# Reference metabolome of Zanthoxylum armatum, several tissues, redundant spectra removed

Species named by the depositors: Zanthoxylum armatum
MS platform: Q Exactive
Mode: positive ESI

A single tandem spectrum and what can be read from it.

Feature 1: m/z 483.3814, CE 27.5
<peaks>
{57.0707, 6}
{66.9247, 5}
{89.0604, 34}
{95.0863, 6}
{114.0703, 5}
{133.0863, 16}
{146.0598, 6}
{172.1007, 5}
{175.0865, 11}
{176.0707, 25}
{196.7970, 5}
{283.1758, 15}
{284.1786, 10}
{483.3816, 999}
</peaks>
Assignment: Low-mass fragments fit 133.0863 C6H13O3+, 95.0863 C7H11+, 89.0604 C4H9O2+. Possible markers: 133.0863 (polyethylene glycol unit), 89.0604 (polyethylene glycol unit). No formula scored well. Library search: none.
